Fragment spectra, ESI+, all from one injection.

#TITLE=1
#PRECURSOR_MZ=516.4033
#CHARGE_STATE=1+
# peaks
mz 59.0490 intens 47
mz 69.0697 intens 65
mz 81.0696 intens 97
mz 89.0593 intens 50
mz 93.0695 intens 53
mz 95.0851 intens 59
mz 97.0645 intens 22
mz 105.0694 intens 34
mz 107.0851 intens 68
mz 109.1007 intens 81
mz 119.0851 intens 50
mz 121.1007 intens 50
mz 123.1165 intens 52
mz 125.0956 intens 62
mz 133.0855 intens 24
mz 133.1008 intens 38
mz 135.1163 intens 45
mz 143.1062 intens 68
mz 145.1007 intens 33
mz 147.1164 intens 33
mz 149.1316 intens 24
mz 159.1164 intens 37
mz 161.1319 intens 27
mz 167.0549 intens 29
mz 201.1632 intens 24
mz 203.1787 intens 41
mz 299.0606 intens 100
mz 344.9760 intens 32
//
By mass alone: 161.1319 C12H17+, 159.1164 C12H15+, 149.1316 C11H17+, 147.1164 C11H15+, 145.1007 C11H13+, 143.1062 C8H15O2+, 135.1163 C10H15+, 133.1008 C10H13+, 133.0855 C6H13O3+, 125.0956 C8H13O+, 123.1165 C9H15+, 121.1007 C9H13+, 119.0851 C9H11+, 109.1007 C8H13+, 107.0851 C8H11+, 105.0694 C8H9+, 97.0645 C6H9O+, 95.0851 C7H11+, 93.0695 C7H9+, 89.0593 C4H9O2+, 81.0696 C6H9+, 69.0697 C5H9+, 59.0490 C3H7O+. Possible markers: 133.0855 (polyethylene glycol unit), 89.0593 (polyethylene glycol unit). No confident formula. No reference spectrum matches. tR 32.6 min.

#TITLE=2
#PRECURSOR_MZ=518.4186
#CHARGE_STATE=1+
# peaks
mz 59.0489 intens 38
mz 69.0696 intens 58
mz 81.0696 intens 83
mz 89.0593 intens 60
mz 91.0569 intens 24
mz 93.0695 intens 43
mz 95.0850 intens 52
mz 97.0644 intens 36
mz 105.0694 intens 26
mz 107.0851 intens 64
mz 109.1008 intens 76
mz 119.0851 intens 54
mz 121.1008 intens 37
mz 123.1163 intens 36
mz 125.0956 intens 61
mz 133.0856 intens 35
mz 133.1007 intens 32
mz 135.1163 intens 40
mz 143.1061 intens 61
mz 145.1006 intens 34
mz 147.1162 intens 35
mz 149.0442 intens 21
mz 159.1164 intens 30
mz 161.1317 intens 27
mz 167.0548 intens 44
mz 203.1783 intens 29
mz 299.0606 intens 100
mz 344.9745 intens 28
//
By mass alone: 161.1317 C12H17+, 159.1164 C12H15+, 149.0442 C5H9O5+, 147.1162 C11H15+, 145.1006 C11H13+, 143.1061 C8H15O2+, 135.1163 C10H15+, 133.1007 C10H13+, 133.0856 C6H13O3+, 125.0956 C8H13O+, 123.1163 C9H15+, 121.1008 C9H13+, 119.0851 C9H11+, 109.1008 C8H13+, 107.0851 C8H11+, 105.0694 C8H9+, 97.0644 C6H9O+, 95.0850 C7H11+, 93.0695 C7H9+, 89.0593 C4H9O2+, 81.0696 C6H9+, 69.0696 C5H9+, 59.0489 C3H7O+. Possible markers: 133.0856 (polyethylene glycol unit), 89.0593 (polyethylene glycol unit). No confident formula. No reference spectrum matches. tR 32.7 min.

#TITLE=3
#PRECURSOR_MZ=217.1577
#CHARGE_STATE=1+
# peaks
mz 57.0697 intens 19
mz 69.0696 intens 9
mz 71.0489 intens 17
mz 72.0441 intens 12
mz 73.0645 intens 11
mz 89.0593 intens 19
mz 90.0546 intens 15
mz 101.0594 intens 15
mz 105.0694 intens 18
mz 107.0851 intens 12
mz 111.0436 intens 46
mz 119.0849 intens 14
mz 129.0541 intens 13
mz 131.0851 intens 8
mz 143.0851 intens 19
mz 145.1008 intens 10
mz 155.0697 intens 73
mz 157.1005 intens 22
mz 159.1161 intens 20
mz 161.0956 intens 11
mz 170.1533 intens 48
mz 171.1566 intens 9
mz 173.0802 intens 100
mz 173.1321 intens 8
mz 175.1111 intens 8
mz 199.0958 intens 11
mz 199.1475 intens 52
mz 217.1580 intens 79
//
Tentative composition C15H21O+. tR 32.7 min.

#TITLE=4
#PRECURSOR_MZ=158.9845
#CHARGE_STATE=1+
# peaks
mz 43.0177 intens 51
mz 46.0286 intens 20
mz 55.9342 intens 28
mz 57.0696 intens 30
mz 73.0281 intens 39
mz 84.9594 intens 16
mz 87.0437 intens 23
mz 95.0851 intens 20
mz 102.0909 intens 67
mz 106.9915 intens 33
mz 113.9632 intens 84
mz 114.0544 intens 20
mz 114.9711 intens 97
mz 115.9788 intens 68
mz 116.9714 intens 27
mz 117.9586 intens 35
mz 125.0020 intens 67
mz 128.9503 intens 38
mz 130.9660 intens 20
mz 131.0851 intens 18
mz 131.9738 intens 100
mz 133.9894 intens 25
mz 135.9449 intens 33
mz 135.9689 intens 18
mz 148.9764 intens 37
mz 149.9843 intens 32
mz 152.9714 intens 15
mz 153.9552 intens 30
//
Reads as iron adduct ion (FeC3H7N2O2+). Confidence 0.97. tR 32.7 min.

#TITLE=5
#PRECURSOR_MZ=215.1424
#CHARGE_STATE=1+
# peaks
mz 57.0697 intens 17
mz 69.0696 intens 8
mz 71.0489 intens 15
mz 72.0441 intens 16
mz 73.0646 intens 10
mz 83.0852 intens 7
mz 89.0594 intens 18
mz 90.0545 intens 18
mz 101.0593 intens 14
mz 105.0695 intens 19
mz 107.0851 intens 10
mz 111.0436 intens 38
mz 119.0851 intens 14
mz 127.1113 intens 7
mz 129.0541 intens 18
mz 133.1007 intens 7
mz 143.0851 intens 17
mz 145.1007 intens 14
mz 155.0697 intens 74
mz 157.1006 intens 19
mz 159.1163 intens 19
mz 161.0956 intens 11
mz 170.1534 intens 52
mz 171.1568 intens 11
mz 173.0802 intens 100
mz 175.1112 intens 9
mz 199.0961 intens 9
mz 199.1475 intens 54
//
By mass alone: 159.1163 C12H15+, 157.1006 C12H13+, 145.1007 C11H13+, 143.0851 C11H11+, 133.1007 C10H13+, 119.0851 C9H11+, 107.0851 C8H11+, 105.0695 C8H9+, 83.0852 C6H11+, 73.0646 C4H9O+, 71.0489 C4H7O+, 69.0696 C5H9+, 57.0697 C4H9+. No confident formula. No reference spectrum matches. tR 32.7 min.

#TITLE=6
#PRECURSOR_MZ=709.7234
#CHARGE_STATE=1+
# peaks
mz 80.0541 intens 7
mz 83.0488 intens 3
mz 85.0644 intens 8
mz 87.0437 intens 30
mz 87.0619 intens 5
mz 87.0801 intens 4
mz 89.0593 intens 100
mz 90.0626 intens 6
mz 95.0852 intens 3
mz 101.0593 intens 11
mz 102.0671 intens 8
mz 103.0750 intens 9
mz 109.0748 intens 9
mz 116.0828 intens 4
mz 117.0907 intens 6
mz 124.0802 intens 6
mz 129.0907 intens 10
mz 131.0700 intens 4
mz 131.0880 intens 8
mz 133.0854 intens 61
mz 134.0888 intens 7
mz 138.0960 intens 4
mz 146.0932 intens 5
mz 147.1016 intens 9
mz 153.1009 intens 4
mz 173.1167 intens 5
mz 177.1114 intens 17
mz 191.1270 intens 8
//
By mass alone: 133.0854 C6H13O3+, 129.0907 C7H13O2+, 117.0907 C6H13O2+, 103.0750 C5H11O2+, 101.0593 C5H9O2+, 89.0593 C4H9O2+, 87.0437 C4H7O2+, 85.0644 C5H9O+. Possible markers: 133.0854 (polyethylene glycol unit), 89.0593 (polyethylene glycol unit). No confident formula. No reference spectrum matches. tR 32.7 min.

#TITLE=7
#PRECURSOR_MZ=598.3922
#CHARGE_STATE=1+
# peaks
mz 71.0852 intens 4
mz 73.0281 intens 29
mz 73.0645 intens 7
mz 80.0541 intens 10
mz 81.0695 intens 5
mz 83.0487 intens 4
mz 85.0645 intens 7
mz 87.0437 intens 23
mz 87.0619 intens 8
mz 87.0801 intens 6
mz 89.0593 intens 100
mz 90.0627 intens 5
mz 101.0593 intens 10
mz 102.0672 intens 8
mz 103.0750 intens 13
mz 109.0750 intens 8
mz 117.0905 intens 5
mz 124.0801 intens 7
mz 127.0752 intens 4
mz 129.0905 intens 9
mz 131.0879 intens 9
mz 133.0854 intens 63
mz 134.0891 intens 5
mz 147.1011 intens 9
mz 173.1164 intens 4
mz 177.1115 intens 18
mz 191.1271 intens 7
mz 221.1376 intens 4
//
Ranked ion formulas (unconfirmed): C32H56NO9+ (78% of fragment height). If C32H56NO9+: assigned ions: 191.1271 C9H19O4+, 147.1011 C7H15O3+, 129.0905 C7H13O2+, 127.0752 C7H11O2+, 117.0905 C6H13O2+, 103.0750 C5H11O2+, 101.0593 C5H9O2+, 87.0801 C5H11O+, 87.0437 C4H7O2+, 85.0645 C5H9O+, 83.0487 C5H7O+, 81.0695 C6H9+, 73.0645 C4H9O+, 73.0281 C3H5O2+. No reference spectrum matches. tR 32.7 min.

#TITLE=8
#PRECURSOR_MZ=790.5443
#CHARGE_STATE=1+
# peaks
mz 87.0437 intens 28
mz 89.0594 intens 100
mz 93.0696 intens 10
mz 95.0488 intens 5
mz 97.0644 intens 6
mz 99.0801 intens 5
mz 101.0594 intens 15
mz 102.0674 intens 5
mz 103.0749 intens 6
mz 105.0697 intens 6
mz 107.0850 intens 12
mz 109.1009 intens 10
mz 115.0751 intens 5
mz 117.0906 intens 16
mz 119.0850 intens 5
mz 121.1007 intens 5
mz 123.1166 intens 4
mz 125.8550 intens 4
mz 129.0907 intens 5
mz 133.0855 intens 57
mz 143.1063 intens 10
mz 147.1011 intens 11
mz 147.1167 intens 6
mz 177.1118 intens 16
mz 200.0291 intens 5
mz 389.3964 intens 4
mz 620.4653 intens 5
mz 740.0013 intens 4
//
By mass alone: 147.1167 C11H15+, 147.1011 C7H15O3+, 143.1063 C8H15O2+, 133.0855 C6H13O3+, 129.0907 C7H13O2+, 121.1007 C9H13+, 117.0906 C6H13O2+, 109.1009 C8H13+, 107.0850 C8H11+, 105.0697 C8H9+, 103.0749 C5H11O2+, 101.0594 C5H9O2+, 97.0644 C6H9O+, 95.0488 C6H7O+, 93.0696 C7H9+, 89.0594 C4H9O2+, 87.0437 C4H7O2+. Possible markers: 133.0855 (polyethylene glycol unit), 89.0594 (polyethylene glycol unit). No confident formula. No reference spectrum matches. tR 32.7 min.

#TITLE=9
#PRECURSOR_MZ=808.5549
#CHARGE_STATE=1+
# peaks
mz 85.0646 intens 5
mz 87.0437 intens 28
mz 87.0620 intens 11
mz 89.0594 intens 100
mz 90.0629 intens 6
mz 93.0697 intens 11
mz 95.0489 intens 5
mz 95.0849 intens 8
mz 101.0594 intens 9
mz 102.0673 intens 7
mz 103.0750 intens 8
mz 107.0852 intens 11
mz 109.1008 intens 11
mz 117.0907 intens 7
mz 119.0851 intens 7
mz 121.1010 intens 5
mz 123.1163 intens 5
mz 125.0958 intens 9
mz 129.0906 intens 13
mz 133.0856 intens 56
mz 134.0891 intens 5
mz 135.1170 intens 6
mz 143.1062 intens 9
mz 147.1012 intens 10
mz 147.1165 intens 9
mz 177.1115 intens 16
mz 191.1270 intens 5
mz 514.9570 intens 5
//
By mass alone: 147.1165 C11H15+, 147.1012 C7H15O3+, 143.1062 C8H15O2+, 133.0856 C6H13O3+, 129.0906 C7H13O2+, 125.0958 C8H13O+, 123.1163 C9H15+, 119.0851 C9H11+, 117.0907 C6H13O2+, 109.1008 C8H13+, 107.0852 C8H11+, 103.0750 C5H11O2+, 101.0594 C5H9O2+, 95.0849 C7H11+, 95.0489 C6H7O+, 93.0697 C7H9+, 89.0594 C4H9O2+, 87.0437 C4H7O2+. Possible markers: 133.0856 (polyethylene glycol unit), 89.0594 (polyethylene glycol unit). No confident formula. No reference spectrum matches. tR 32.7 min.

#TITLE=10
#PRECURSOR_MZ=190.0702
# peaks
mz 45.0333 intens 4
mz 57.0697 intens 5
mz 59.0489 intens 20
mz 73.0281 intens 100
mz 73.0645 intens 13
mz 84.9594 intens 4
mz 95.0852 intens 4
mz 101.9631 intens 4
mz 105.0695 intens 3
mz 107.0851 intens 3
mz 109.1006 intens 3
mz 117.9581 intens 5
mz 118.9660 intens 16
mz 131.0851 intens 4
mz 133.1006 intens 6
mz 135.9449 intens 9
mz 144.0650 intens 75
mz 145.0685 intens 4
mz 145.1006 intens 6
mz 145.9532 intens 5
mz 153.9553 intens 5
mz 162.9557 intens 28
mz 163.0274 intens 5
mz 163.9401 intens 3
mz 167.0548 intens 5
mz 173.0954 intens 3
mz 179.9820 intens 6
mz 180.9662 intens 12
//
Likely formula C7H11NO5 ([M+H]+, ion C7H12NO5+). Confidence 0.88. tR 32.7 min.
Peak assignments: 57.0697 C4H9+; 59.0489 C3H7O+; 73.0281 C3H5O2+; 73.0645 C4H9O+; 144.0650 C6H10NO3+ (CH2O2 lost)

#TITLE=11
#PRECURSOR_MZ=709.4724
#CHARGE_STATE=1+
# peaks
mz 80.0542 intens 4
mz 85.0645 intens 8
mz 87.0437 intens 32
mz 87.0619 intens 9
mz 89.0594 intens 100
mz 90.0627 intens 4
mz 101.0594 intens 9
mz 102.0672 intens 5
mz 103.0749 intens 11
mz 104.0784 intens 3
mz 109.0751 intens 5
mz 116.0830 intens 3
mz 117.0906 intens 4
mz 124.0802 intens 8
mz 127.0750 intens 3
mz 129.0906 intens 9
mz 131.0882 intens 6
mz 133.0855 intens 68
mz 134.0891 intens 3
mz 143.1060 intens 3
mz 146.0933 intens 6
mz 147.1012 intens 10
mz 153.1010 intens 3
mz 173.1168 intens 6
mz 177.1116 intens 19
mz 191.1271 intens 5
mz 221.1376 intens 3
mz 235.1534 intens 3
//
By mass alone: 173.1168 C9H17O3+, 147.1012 C7H15O3+, 133.0855 C6H13O3+, 129.0906 C7H13O2+, 103.0749 C5H11O2+, 101.0594 C5H9O2+, 89.0594 C4H9O2+, 87.0437 C4H7O2+, 85.0645 C5H9O+. Possible markers: 133.0855 (polyethylene glycol unit), 89.0594 (polyethylene glycol unit). Ranked ion formulas (unconfirmed): C37H65N4O9+ (79% of fragment height). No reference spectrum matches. tR 32.7 min.

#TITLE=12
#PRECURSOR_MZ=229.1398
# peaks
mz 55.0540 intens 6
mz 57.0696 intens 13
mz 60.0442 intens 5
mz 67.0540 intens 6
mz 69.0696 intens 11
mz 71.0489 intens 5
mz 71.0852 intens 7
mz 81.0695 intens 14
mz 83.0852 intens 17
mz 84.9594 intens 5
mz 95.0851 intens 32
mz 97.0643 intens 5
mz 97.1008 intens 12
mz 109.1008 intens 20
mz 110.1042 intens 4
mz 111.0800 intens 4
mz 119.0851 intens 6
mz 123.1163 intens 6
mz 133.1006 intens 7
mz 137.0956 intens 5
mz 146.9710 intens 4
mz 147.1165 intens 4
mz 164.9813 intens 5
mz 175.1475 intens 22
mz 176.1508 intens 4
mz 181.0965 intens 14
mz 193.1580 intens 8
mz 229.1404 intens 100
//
Tentative composition C10H22NaO4+. This spectrum alone may not be enough to confirm it. Confidence 0.69. tR 32.8 min.
Peak assignments: 55.0540 C4H7+; 57.0696 C4H9+; 67.0540 C5H7+; 69.0696 C5H9+; 71.0489 C4H7O+; 71.0852 C5H11+; 81.0695 C6H9+; 83.0852 C6H11+; 95.0851 C7H11+; 97.0643 C6H9O+; 97.1008 C7H13+; 109.1008 C8H13+; 111.0800 C7H11O+; 119.0851 C9H11+; 123.1163 C9H15+; 133.1006 C10H13+ (H9NaO4 lost); 137.0956 C9H13O+ (CH9NaO3 lost); 229.1404 precursor

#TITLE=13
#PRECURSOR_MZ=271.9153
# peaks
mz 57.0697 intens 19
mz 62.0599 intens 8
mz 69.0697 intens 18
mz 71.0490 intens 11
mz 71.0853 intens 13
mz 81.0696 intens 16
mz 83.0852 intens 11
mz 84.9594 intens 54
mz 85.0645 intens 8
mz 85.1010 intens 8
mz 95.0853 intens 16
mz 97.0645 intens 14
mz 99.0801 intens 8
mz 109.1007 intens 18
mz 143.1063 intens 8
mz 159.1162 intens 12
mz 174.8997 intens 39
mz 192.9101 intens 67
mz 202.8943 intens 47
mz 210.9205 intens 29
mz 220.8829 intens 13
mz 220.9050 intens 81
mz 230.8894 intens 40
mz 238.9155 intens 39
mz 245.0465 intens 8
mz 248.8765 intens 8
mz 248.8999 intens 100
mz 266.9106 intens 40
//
By mass alone: 71.0853 C5H11+, 71.0490 C4H7O+, 69.0697 C5H9+, 62.0599 C2H8NO+, 57.0697 C4H9+. No confident formula. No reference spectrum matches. tR 32.8 min.

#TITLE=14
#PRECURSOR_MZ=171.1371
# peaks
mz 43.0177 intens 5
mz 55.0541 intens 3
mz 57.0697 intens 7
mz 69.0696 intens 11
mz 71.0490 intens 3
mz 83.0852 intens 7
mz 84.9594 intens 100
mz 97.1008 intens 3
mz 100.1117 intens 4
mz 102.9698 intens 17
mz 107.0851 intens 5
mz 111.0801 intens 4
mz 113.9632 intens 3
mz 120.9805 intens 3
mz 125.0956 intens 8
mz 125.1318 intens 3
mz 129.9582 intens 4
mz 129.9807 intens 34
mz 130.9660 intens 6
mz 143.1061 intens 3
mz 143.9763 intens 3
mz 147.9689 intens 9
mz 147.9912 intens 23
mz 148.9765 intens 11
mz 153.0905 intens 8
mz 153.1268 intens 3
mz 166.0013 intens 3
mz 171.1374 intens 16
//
Likely formula C10H18O2 ([M+H]+, ion C10H19O2+). Much of the strong signal is not assigned to this ion. tR 32.8 min.

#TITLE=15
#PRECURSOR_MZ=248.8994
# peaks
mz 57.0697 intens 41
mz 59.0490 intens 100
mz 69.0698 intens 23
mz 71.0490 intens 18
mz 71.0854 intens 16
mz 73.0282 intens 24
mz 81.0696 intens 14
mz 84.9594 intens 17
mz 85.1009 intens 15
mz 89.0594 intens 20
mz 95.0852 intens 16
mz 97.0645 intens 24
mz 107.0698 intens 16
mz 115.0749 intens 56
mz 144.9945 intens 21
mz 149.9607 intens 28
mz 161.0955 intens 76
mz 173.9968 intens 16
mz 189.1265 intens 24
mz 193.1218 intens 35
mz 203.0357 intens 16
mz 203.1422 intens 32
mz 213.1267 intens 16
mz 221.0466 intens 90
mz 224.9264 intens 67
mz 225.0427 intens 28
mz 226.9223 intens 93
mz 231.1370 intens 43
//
No confident formula. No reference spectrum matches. tR 32.8 min.

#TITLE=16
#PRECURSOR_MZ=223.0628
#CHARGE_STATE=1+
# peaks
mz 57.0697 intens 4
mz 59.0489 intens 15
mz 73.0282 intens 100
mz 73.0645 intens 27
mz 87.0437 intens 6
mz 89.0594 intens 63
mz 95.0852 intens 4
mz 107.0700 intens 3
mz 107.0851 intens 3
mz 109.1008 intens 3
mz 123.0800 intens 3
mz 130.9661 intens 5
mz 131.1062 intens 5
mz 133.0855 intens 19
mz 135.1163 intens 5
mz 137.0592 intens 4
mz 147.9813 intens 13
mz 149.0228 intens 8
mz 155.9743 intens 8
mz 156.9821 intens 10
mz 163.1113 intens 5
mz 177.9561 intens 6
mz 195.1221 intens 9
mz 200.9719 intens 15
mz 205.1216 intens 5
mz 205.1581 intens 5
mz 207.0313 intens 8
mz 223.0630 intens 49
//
By mass alone: 133.0855 C6H13O3+, 131.1062 C7H15O2+, 89.0594 C4H9O2+, 87.0437 C4H7O2+, 73.0645 C4H9O+, 73.0282 C3H5O2+, 59.0489 C3H7O+. Possible markers: 133.0855 (polyethylene glycol unit), 89.0594 (polyethylene glycol unit). No confident formula. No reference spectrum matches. tR 32.8 min.

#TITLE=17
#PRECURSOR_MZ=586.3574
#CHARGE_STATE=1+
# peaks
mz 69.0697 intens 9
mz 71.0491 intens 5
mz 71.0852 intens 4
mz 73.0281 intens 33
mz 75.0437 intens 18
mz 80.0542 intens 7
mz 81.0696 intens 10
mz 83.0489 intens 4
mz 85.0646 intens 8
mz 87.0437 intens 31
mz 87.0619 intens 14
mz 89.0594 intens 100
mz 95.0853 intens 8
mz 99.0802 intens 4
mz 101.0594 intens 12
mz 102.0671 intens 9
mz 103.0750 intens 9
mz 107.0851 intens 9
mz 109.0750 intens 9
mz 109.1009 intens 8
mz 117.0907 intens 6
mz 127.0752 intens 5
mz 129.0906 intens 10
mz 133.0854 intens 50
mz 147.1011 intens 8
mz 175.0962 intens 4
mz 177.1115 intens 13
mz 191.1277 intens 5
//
Tentative composition C30H52NO10+. Confidence 0.64. tR 32.8 min.
Peak assignments: 69.0697 C5H9+; 71.0491 C4H7O+; 71.0852 C5H11+; 73.0281 C3H5O2+; 75.0437 C3H7O2+; 81.0696 C6H9+; 83.0489 C5H7O+; 85.0646 C5H9O+; 87.0437 C4H7O2+; 89.0594 C4H9O2+; 95.0853 C7H11+; 99.0802 C6H11O+; 101.0594 C5H9O2+; 103.0750 C5H11O2+; 107.0851 C8H11+; 109.1009 C8H13+; 117.0907 C6H13O2+; 127.0752 C7H11O2+; 129.0906 C7H13O2+; 133.0854 C6H13O3+; 147.1011 C7H15O3+; 175.0962 C8H15O4+; 177.1115 C8H17O4+; 191.1277 C9H19O4+

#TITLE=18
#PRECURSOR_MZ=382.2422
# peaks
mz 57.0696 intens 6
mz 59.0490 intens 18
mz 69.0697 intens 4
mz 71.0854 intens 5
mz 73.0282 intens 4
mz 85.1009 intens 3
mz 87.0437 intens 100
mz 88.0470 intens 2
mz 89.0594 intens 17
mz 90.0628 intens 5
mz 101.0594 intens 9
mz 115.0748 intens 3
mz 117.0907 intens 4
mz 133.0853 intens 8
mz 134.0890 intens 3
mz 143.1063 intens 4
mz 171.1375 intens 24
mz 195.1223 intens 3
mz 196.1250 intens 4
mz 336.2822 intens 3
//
Ranked ion formulas (unconfirmed): C17H36NO8+ (84% of fragment height). Top candidate: [M+NH4]+ of C17H32O8. If C17H36NO8+: main product ions: 171.1375 C10H19O2+, 133.0853 C6H13O3+, 117.0907 C6H13O2+, 101.0594 C5H9O2+, 89.0594 C4H9O2+, 87.0437 C4H7O2+, 73.0282 C3H5O2+, 71.0854 C5H11+, 59.0490 C3H7O+, 57.0696 C4H9+. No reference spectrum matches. tR 32.9 min.

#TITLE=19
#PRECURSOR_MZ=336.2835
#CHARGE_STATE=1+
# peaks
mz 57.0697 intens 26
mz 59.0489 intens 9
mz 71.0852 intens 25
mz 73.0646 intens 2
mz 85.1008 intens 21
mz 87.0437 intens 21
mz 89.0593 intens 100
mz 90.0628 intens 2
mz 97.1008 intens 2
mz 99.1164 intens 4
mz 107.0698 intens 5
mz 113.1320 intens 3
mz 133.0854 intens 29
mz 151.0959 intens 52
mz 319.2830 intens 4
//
By mass alone: 151.0959 C6H15O4+, 133.0854 C6H13O3+, 107.0698 C4H11O3+, 89.0593 C4H9O2+, 87.0437 C4H7O2+, 85.1008 C6H13+, 71.0852 C5H11+, 59.0489 C3H7O+, 57.0697 C4H9+. Possible markers: 133.0854 (polyethylene glycol unit), 89.0593 (polyethylene glycol unit). No confident formula. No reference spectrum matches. tR 32.9 min.

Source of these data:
Source: Archangium primigenium
Mass spectrometer: Orbitrap Fusion
Method: Orbitrap Fusion
Project: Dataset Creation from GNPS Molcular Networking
